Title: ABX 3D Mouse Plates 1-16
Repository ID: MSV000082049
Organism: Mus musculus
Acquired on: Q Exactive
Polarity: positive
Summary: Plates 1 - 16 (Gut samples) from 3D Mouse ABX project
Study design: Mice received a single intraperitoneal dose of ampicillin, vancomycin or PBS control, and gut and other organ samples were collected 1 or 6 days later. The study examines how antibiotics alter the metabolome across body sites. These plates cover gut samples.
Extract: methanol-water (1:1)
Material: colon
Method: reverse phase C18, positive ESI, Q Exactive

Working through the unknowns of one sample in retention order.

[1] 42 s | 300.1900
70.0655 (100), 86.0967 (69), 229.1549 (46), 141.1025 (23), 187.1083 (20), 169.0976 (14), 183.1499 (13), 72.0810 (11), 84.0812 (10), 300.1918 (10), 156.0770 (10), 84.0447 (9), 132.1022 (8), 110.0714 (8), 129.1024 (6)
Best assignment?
Tentatively Ala-Pro-Ile, CCC(C)C(NC(=O)C1CCCN1C(=O)C(C)N)C(=O)O or a related isomer (C14H25N3O4, [M+H]+). Class: Carboxylic acids and derivatives.
Possible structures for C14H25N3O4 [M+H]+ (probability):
- Ala-Pro-Ile, CCC(C)C(NC(=O)C1CCCN1C(=O)C(C)N)C(=O)O (0.10)
- Ala-Pro-Leu, CC(C)CC(NC(=O)C1CCCN1C(=O)C(C)N)C(=O)O (0.05)
- other (0.85)
Fragment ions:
- 70.0655 C4H8N+
- 72.0810 C4H10N+
- 84.0447 C4H6NO+
- 84.0812 C5H10N+
- 86.0967 C5H12N+
- 110.0714 C5H8N3+
- 129.1024 C6H13N2O+
- 132.1022 C6H14NO2+
- 141.1025 C7H13N2O+
- 156.0770 C6H10N3O2+
- 169.0976 C8H13N2O2+
- 183.1499 C10H19N2O+
- 187.1083 C8H15N2O3+
- 229.1549 C11H21N2O3+ loss of C3H5NO
- 300.1918 precursor

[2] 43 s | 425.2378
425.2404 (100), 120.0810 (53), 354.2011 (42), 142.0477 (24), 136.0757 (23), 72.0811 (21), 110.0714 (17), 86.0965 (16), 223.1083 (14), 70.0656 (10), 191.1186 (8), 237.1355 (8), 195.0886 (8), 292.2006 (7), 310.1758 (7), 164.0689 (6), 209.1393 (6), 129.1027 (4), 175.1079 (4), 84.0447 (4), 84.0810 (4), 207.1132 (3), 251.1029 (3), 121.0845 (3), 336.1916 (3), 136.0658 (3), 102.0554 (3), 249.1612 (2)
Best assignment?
Tentative composition C18H34N4NaO6+.
Fragment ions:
- 70.0656 C4H8N+
- 72.0811 C4H10N+
- 84.0447 C4H6NO+
- 84.0810 C5H10N+
- 86.0965 C5H12N+
- 102.0554 C4H8NO2+
- 110.0714 C5H8N3+
- 120.0810 C8H10N+
- 129.1027 C6H13N2O+
- 136.0757 C8H10NO+
- 142.0477 C4H9NNaO3+
- 164.0689 C7H11NNaO2+
- 175.1079 C7H15N2O3+
- 191.1186 C11H15N2O+
- 195.0886 C8H11N4O2+
- 207.1132 C11H15N2O2+
- 223.1083 C11H15N2O3+
- 237.1355 C11H17N4O2+
- 292.2006 C14H27N3NaO2+
- 354.2011 C15H29N3NaO5+ loss of C3H5NO
- 425.2404 precursor

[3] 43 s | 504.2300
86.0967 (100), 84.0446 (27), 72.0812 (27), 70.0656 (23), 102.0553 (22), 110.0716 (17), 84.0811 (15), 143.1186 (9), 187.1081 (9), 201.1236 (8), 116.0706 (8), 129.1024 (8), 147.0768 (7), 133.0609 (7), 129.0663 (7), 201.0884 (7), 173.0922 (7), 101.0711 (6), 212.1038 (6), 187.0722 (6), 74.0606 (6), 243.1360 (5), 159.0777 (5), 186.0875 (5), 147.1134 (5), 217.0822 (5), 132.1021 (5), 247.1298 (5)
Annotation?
Tentative composition C20H34N5O10+.
Fragment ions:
- 70.0656 C4H8N+
- 72.0812 C4H10N+
- 74.0606 C3H8NO+
- 84.0446 C4H6NO+
- 84.0811 C5H10N+
- 86.0967 C5H12N+
- 101.0711 C4H9N2O+
- 102.0553 C4H8NO2+
- 110.0716 C5H8N3+
- 116.0706 C5H10NO2+
- 129.0663 C5H9N2O2+
- 129.1024 C6H13N2O+
- 132.1021 C6H14NO2+
- 133.0609 C4H9N2O3+
- 143.1186 C7H15N2O+
- 147.0768 C5H11N2O3+
- 147.1134 C6H15N2O2+
- 159.0777 C6H11N2O3+
- 173.0922 C7H13N2O3+
- 186.0875 C7H12N3O3+
- 187.0722 C7H11N2O4+
- 187.1081 C8H15N2O3+
- 201.1236 C9H17N2O3+
- 212.1038 C9H14N3O3+
- 217.0822 C8H13N2O5+
- 247.1298 C10H19N2O5+

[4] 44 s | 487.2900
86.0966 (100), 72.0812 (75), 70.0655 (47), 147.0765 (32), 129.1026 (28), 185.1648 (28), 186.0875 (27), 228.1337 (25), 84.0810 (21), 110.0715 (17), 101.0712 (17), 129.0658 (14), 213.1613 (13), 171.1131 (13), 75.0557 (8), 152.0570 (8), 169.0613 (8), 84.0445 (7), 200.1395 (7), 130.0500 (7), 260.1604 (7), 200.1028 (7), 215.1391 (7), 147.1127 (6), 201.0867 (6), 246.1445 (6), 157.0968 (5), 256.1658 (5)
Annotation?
Tentative composition C21H39N6O7+. This scan alone may not settle the call.
Fragment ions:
- 70.0655 C4H8N+
- 72.0812 C4H10N+
- 75.0557 C2H7N2O+
- 84.0445 C4H6NO+
- 84.0810 C5H10N+
- 86.0966 C5H12N+
- 101.0712 C4H9N2O+
- 110.0715 C5H8N3+
- 129.0658 C5H9N2O2+
- 129.1026 C6H13N2O+
- 130.0500 C5H8NO3+
- 147.0765 C5H11N2O3+
- 147.1127 C6H15N2O2+
- 152.0570 C5H6N5O+
- 157.0968 C7H13N2O2+
- 169.0613 C7H9N2O3+
- 171.1131 C8H15N2O2+
- 185.1648 C10H21N2O+
- 186.0875 C7H12N3O3+
- 200.1028 C8H14N3O3+
- 200.1395 C9H18N3O2+
- 201.0867 C8H13N2O4+
- 215.1391 C10H19N2O3+
- 246.1445 C10H20N3O4+
- 256.1658 C12H22N3O3+
- 260.1604 C11H22N3O4+

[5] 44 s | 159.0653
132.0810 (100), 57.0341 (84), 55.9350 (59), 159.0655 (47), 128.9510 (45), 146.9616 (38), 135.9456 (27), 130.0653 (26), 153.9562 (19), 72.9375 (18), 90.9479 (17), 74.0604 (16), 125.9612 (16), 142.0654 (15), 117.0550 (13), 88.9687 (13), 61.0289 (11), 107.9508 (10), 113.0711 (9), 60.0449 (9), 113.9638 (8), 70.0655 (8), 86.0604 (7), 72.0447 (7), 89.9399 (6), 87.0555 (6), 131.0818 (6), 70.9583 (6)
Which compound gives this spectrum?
Tentative composition C7H11O4+. This scan alone may not settle the call. Some main peaks are unassigned, so the spectrum may be mixed.

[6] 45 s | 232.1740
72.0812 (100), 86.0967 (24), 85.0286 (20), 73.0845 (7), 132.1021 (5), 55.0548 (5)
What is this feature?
C11H23N2O3+; most likely C11H22N2O3 as [M+H]+. No structure assigned. Class: Carboxylic acids and derivatives. The selected precursor is its M+1 isotope peak.

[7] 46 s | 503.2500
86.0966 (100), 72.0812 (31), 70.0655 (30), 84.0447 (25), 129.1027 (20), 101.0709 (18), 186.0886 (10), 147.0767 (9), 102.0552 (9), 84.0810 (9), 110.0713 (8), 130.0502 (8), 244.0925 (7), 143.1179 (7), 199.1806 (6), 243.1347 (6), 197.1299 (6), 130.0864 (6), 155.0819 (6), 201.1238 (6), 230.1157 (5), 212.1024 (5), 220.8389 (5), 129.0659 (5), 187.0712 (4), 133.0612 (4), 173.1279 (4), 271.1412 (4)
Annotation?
By mass alone: 155.0819 C7H11N2O2+, 147.0767 C5H11N2O3+, 130.0864 C6H12NO2+, 130.0502 C5H8NO3+, 129.1027 C6H13N2O+, 110.0713 C5H8N3+, 102.0552 C4H8NO2+, 101.0709 C4H9N2O+, 86.0966 C5H12N+, 84.0810 C5H10N+, 84.0447 C4H6NO+, 72.0812 C4H10N+, 70.0655 C4H8N+. Possible markers: 86.0966 (leucine or isoleucine immonium), 84.0447 (glutamate or glutamine fragment), 70.0655 (proline immonium). Tentative formulas, best first: C25H35N4O7+ (97% of fragment height).

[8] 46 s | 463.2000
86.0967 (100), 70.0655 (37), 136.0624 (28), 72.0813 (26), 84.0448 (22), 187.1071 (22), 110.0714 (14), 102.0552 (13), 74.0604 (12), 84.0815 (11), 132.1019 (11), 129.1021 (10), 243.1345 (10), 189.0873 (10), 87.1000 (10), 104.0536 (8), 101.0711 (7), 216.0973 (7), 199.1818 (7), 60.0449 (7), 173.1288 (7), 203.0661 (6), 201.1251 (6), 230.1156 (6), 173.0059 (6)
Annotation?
By mass alone: 173.1288 C8H17N2O2+, 110.0714 C5H8N3+, 102.0552 C4H8NO2+, 101.0711 C4H9N2O+, 86.0967 C5H12N+, 84.0815 C5H10N+, 84.0448 C4H6NO+, 74.0604 C3H8NO+, 72.0813 C4H10N+, 70.0655 C4H8N+, 60.0449 C2H6NO+. Possible markers: 86.0967 (leucine or isoleucine immonium), 84.0448 (glutamate or glutamine fragment), 70.0655 (proline immonium).

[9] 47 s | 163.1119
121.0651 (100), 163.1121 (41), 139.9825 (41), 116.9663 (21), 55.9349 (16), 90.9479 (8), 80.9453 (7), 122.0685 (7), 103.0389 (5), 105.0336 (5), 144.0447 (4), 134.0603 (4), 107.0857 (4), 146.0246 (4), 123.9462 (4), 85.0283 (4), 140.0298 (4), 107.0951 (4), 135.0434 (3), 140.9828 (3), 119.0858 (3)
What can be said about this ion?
C11H15O+; most likely C11H14O as [M+H]+. No structure assigned.
Possible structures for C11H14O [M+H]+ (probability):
- 4'-Isopropylacetophenone, CC(=O)c1ccc(C(C)C)cc1 (0.44)
- other (0.56)
Fragment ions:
- 105.0336 C7H5O+ loss of C4H10
- 107.0857 C8H11+ loss of C3H4O
- 121.0651 C8H9O+ loss of C3H6
- 163.1121 precursor

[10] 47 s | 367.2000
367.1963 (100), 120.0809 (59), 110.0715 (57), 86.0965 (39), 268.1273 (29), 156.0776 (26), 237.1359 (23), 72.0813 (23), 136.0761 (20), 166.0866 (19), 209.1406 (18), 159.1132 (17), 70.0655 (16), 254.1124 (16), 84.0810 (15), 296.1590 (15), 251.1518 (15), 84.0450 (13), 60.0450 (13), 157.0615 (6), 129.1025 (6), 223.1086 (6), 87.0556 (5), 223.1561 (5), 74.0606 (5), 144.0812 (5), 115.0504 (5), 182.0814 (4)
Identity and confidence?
By mass alone: 159.1132 C7H15N2O2+, 157.0615 C6H9N2O3+, 144.0812 C10H10N+, 136.0761 C8H10NO+, 129.1025 C6H13N2O+, 120.0809 C8H10N+, 115.0504 C4H7N2O2+, 110.0715 C5H8N3+, 87.0556 C3H7N2O+, 86.0965 C5H12N+, 84.0810 C5H10N+, 84.0450 C4H6NO+, 74.0606 C3H8NO+, 72.0813 C4H10N+, 70.0655 C4H8N+, 60.0450 C2H6NO+. Possible markers: 136.0761 (tyrosine immonium), 120.0809 (phenylalanine immonium), 110.0715 (histidine immonium).

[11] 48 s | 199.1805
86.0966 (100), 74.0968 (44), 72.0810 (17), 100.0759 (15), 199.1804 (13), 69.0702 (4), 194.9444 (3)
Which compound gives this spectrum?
Ion formula C11H23N2O+; adduct and structure open. This scan alone may not settle the call.
Fragment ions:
- 72.0810 C4H10N+
- 74.0968 C4H12N+
- 86.0966 C5H12N+
- 100.0759 C5H10NO+ loss of C6H13N
- 199.1804 precursor

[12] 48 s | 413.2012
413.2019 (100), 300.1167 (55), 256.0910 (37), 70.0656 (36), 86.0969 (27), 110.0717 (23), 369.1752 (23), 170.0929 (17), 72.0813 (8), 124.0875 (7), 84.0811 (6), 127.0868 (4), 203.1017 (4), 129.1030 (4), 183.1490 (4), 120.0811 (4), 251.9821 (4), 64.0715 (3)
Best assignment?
C16H30N4NaO7+; most likely C16H30N4O7 as [M+Na]+. No structure assigned.
Fragment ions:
- 70.0656 C4H8N+
- 72.0813 C4H10N+
- 84.0811 C5H10N+
- 86.0969 C5H12N+
- 110.0717 C5H8N3+
- 120.0811 C8H10N+
- 124.0875 C6H10N3+
- 127.0868 C6H11N2O+
- 129.1030 C6H13N2O+
- 170.0929 C7H12N3O2+
- 183.1490 C10H19N2O+
- 256.0910 C8H15N3NaO5+
- 300.1167 C10H19N3NaO6+
- 369.1752 C14H26N4NaO6+ loss of C2H4O
- 413.2019 precursor

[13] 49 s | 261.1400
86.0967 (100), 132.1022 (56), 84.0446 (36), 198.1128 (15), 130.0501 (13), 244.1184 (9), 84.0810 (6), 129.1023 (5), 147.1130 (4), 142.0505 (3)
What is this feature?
By mass alone: 132.1022 C6H14NO2+, 86.0967 C5H12N+, 84.0810 C5H10N+, 84.0446 C4H6NO+. Possible markers: 86.0967 (leucine or isoleucine immonium), 84.0446 (glutamate or glutamine fragment).

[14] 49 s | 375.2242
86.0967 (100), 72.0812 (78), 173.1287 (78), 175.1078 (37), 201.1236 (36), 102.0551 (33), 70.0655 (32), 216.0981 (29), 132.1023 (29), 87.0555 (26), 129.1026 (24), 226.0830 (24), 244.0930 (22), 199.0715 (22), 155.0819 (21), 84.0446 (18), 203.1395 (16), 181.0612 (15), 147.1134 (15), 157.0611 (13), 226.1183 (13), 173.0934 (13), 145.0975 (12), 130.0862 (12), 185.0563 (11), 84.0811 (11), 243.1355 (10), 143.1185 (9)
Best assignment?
Tentative composition C16H31N4O6+. This scan alone may not settle the call.
Possible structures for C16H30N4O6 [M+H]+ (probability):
- glutamylvalyllysine, CC(C)C(NC(=O)C(N)CCC(=O)O)C(=O)NC(CCCCN)C(=O)O (0.10)
- isoleucylaspartyllysine, CCC(C)C(N)C(=O)NC(CC(=O)O)C(=O)NC(CCCCN)C(=O)O (0.05)
- valylglutamyllysine, CC(C)C(N)C(=O)NC(CCC(=O)O)C(=O)NC(CCCCN)C(=O)O (0.04)
- aspartylleucyllysine, CC(C)CC(NC(=O)C(N)CC(=O)O)C(=O)NC(CCCCN)C(=O)O (0.03)
- other (0.78)
Fragment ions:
- 70.0655 C4H8N+
- 72.0812 C4H10N+
- 84.0446 C4H6NO+
- 84.0811 C5H10N+
- 86.0967 C5H12N+
- 87.0555 C3H7N2O+
- 102.0551 C4H8NO2+
- 129.1026 C6H13N2O+
- 130.0862 C6H12NO2+
- 132.1023 C6H14NO2+
- 143.1185 C7H15N2O+
- 145.0975 C6H13N2O2+
- 147.1134 C6H15N2O2+
- 155.0819 C7H11N2O2+
- 157.0611 C6H9N2O3+
- 173.0934 C7H13N2O3+
- 173.1287 C8H17N2O2+
- 175.1078 C7H15N2O3+
- 181.0612 C8H9N2O3+
- 185.0563 C7H9N2O4+
- 199.0715 C8H11N2O4+
- 201.1236 C9H17N2O3+
- 203.1395 C9H19N2O3+
- 216.0981 C8H14N3O4+
- 226.0830 C11H14O5+•
- 226.1183 C10H16N3O3+
- 243.1355 C11H19N2O4+
- 244.0930 C9H14N3O5+

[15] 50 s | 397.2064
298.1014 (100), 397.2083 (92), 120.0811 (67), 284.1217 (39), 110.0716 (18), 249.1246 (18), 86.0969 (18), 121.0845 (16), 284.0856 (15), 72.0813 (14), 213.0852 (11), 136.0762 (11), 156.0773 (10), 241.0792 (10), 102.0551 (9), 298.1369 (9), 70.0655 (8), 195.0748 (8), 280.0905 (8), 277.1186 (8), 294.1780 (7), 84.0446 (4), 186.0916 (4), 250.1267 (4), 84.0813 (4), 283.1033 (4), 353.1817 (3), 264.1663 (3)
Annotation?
Tentative composition C16H30N4NaO6+.
Fragment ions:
- 70.0655 C4H8N+
- 72.0813 C4H10N+
- 84.0446 C4H6NO+
- 86.0969 C5H12N+
- 102.0551 C4H8NO2+
- 110.0716 C5H8N3+
- 120.0811 C8H10N+
- 136.0762 C8H10NO+
- 156.0773 C6H10N3O2+
- 186.0916 C12H12NO+
- 195.0748 C7H12N2NaO3+
- 213.0852 C7H14N2NaO4+
- 241.0792 C8H14N2NaO5+
- 249.1246 C13H17N2O3+
- 277.1186 C14H17N2O4+
- 280.0905 C10H15N3NaO5+
- 284.0856 C9H15N3NaO6+
- 284.1217 C10H19N3NaO5+
- 294.1780 C13H25N3NaO3+
- 298.1014 C10H17N3NaO6+ loss of C6H13N
- 298.1369 C11H21N3NaO5+ loss of C5H9NO
- 397.2083 precursor

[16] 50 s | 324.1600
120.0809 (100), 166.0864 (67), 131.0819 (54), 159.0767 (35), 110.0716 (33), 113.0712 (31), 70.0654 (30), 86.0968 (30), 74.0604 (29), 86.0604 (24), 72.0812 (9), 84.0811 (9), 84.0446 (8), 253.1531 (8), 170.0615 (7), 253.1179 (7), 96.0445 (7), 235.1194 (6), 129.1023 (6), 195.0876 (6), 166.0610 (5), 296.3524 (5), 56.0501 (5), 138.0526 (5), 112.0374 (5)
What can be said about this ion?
By mass alone: 159.0767 C6H11N2O3+, 131.0819 C5H11N2O2+, 120.0809 C8H10N+, 113.0712 C5H9N2O+, 110.0716 C5H8N3+, 96.0445 C5H6NO+, 86.0968 C5H12N+, 86.0604 C4H8NO+, 84.0811 C5H10N+, 84.0446 C4H6NO+, 74.0604 C3H8NO+, 72.0812 C4H10N+, 70.0654 C4H8N+, 56.0501 C3H6N+. Possible markers: 120.0809 (phenylalanine immonium), 110.0716 (histidine immonium), 86.0968 (leucine or isoleucine immonium).

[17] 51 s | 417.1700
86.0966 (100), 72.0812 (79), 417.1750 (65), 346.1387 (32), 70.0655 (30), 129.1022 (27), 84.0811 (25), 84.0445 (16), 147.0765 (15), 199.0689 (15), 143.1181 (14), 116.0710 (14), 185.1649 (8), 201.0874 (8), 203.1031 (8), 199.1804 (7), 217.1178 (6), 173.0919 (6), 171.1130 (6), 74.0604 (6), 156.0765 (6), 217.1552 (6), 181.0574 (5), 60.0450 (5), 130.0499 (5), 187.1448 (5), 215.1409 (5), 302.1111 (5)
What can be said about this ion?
By mass alone: 173.0919 C7H13N2O3+, 156.0765 C6H10N3O2+, 147.0765 C5H11N2O3+, 143.1181 C7H15N2O+, 130.0499 C5H8NO3+, 116.0710 C5H10NO2+, 86.0966 C5H12N+, 84.0811 C5H10N+, 84.0445 C4H6NO+, 74.0604 C3H8NO+, 72.0812 C4H10N+, 70.0655 C4H8N+, 60.0450 C2H6NO+. Possible markers: 86.0966 (leucine or isoleucine immonium), 84.0811 (lysine or pipecolate immonium), 84.0445 (glutamate or glutamine fragment).

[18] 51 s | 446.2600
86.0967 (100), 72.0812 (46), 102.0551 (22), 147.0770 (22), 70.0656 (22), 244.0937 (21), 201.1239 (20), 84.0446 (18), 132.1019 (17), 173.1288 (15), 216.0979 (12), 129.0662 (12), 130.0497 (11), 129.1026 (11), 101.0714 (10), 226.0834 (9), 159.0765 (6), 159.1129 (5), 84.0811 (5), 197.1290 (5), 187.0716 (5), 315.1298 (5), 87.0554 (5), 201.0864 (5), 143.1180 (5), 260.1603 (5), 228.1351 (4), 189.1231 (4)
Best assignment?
C19H36N5O7+; most likely C19H35N5O7 as [M+H]+. No structure assigned. This scan alone may not settle the call.
Possible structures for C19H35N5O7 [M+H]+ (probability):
- CC(C)CC(NC(=O)C(CO)NC(=O)C(CCC(N)=O)NC(=O)C(N)C(C)C)C(=O)O (in silico) (0.08)
- CCC(C)C(NC(=O)C(CO)NC(=O)C(CCC(N)=O)NC(=O)C(N)C(C)C)C(=O)O (in silico) (0.04)
- other (0.88)
Fragment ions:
- 70.0656 C4H8N+
- 72.0812 C4H10N+
- 84.0446 C4H6NO+
- 84.0811 C5H10N+
- 86.0967 C5H12N+
- 87.0554 C3H7N2O+
- 101.0714 C4H9N2O+
- 102.0551 C4H8NO2+
- 129.0662 C5H9N2O2+
- 129.1026 C6H13N2O+
- 130.0497 C5H8NO3+
- 132.1019 C6H14NO2+
- 143.1180 C7H15N2O+
- 147.0770 C5H11N2O3+
- 159.0765 C6H11N2O3+
- 159.1129 C7H15N2O2+
- 173.1288 C8H17N2O2+
- 187.0716 C7H11N2O4+
- 189.1231 C8H17N2O3+
- 197.1290 C10H17N2O2+
- 201.1239 C9H17N2O3+
- 216.0979 C8H14N3O4+
- 226.0834 C9H12N3O4+
- 228.1351 C10H18N3O3+
- 244.0937 C9H14N3O5+
- 260.1603 C11H22N3O4+
- 315.1298 C12H19N4O6+

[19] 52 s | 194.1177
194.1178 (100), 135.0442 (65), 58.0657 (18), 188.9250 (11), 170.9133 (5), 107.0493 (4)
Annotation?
Tentatively (4-carboxyphenyl)methyl-trimethylazanium, C[N+](C)(C)Cc1ccc(C(=O)O)cc1 or a related isomer (C11H16NO2, [M]+). Class: Benzene and substituted derivatives.
Possible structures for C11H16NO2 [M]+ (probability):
- (4-carboxyphenyl)methyl-trimethylazanium, C[N+](C)(C)Cc1ccc(C(=O)O)cc1 (0.43)
- (3-carboxyphenyl)methyl-trimethylazanium, C[N+](C)(C)Cc1cccc(C(=O)O)c1 (0.03)
- other (0.54)
Fragment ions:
- 58.0657 C3H8N+
- 107.0493 C7H7O+ loss of C4H9NO
- 135.0442 C8H7O2+ loss of C3H9N
- 194.1178 precursor
